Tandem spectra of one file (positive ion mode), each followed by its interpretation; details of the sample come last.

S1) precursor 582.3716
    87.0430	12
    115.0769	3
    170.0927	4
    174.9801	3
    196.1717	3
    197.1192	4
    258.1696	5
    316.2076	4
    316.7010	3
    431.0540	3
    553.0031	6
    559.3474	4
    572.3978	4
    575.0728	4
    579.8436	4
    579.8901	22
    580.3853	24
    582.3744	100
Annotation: Tentative composition C28H57NO9P+. A better scan would help confirm this. Elutes at 668 s.

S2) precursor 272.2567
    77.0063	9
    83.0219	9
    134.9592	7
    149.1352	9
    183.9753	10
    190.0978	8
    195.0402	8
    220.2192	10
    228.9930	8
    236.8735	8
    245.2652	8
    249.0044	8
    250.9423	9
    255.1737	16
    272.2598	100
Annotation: Tentative composition C16H34NO2+. A better scan would help confirm this. Elutes at 519 s.

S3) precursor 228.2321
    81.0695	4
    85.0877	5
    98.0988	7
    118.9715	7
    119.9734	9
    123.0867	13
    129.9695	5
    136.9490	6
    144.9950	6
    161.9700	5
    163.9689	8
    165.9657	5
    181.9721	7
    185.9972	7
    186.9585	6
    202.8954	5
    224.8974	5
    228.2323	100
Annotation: Tentative composition C14H30NO+. The call may need more than this one scan. Elutes at 607 s.

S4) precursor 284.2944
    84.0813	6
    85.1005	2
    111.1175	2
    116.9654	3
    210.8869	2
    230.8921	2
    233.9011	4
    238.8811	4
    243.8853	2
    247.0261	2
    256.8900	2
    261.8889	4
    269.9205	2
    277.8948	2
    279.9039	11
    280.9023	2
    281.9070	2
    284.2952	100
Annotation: Tentative composition C18H38NO+. Elutes at 706 s.

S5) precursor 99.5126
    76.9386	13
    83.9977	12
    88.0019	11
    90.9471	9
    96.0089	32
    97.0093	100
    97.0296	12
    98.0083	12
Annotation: No confident match or formula. Elutes at 608 s.

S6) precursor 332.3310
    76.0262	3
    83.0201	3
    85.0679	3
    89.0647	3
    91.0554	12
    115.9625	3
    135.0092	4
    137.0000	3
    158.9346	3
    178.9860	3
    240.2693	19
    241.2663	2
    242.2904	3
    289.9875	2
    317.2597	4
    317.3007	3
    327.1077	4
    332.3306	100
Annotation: [M]+ of C23H42N; a weak lead is Benzyl-dimethyl-tetradecylammonium, CCCCCCCCCCCCCC[N+](C)(C)Cc1ccccc1 or something close to it. Elutes at 527 s.

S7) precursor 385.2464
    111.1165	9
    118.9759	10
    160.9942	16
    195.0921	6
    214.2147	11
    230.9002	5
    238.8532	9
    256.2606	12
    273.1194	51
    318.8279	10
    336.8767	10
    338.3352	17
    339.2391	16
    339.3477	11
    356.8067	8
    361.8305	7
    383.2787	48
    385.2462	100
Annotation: Losses from the precursor: CH2O2 to 339.2391. Elutes at 718 s.

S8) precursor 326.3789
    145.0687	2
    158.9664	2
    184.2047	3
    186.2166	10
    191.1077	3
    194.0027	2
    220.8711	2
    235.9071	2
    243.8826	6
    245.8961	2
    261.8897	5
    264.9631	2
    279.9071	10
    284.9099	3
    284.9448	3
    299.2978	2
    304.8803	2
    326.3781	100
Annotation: Tentative composition C22H48N+. Elutes at 553 s.

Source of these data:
Organism or sample type: Mus musculus
Mass spectrometer: Bruker impact HD (Q-TOF)
Preparation in this study: Tissue and biofluid extracts analysed by LC-MS/MS on a Bruker impact HD Q-TOF.
Treatment: poly(I:C) (maternal immune stimulation)
Time: embryonic day 17.5
Material: urine
Dataset: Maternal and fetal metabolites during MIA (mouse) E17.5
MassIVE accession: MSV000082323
